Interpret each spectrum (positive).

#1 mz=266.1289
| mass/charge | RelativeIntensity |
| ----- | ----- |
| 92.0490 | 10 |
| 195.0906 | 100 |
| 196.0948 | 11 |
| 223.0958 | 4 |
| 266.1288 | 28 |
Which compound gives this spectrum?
Ion C16H16N3O+, likely [M+H]+ of C16H15N3O; structure open. (p = 0.86). Elutes at 3.2 min.
Assigned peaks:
  266.1288: precursor
  195.0906: C13H11N2+
  92.0490: C6H6N+

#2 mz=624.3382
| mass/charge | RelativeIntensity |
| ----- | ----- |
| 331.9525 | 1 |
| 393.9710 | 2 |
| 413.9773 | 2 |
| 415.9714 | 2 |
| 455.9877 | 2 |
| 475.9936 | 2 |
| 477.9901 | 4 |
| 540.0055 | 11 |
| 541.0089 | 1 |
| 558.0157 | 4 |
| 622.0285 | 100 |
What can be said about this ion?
Best ion formula, uncertain: C32H50NO11+. The call may need more than this one scan. Much of the strong signal is not assigned to this ion. Elutes at 5.0 min.

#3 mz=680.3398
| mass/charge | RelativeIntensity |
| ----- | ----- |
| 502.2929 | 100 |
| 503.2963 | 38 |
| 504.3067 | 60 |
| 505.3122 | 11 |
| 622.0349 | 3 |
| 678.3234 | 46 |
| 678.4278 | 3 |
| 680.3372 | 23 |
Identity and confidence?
Candidate ion formulas, none certain: C36H51NNaO10+, score 0.42. Precursor loses C6H8O6 to 504.3067. Elutes at 5.8 min.

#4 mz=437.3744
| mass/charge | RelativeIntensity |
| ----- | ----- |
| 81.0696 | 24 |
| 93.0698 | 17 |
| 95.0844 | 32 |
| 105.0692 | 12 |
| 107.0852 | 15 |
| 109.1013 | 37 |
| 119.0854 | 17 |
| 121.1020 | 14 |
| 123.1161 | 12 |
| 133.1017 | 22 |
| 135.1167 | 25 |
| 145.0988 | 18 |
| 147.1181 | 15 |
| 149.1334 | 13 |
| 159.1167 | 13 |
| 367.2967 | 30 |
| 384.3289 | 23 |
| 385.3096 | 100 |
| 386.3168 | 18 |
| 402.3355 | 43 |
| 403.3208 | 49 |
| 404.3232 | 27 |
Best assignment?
Candidate ion formulas, none certain: C26H49N2O3+, score 0.45. Fragments with one fitting formula: 159.1167 C12H15+, 135.1167 C10H15+, 133.1017 C10H13+, 123.1161 C9H15+, 119.0854 C9H11+, 109.1013 C8H13+, 107.0852 C8H11+, 105.0692 C8H9+, 93.0698 C7H9+, 81.0696 C6H9+. Elutes at 7.0 min.

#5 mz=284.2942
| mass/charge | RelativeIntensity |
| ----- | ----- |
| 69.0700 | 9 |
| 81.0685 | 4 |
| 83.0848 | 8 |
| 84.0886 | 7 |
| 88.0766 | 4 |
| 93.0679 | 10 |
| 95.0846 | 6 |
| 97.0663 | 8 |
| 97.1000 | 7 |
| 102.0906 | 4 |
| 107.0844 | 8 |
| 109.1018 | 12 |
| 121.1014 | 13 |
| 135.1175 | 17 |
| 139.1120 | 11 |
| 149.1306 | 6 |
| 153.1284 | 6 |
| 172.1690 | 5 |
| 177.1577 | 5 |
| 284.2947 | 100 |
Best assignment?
Ion C18H38NO+, likely [M+H]+ of C18H37NO; structure open. (p = 0.81). Elutes at 9.0 min.
Assigned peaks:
  284.2947: precursor
  172.1690: C10H22NO+
  139.1120: C9H15O+
  135.1175: C10H15+
  121.1014: C9H13+
  109.1018: C8H13+
  102.0906: C5H12NO+
  95.0846: C7H11+
  88.0766: C4H10NO+
  83.0848: C6H11+
  69.0700: C5H9+

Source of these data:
Species: Homo sapiens
Acquired on: maXis
Preparation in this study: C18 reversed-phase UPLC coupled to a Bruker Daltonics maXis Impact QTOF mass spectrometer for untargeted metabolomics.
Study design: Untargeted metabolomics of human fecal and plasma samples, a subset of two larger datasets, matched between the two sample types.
Method: C18 RP-UPLC, Bruker maXis Impact
Project: ONR Fecal match - ONR Plasma match
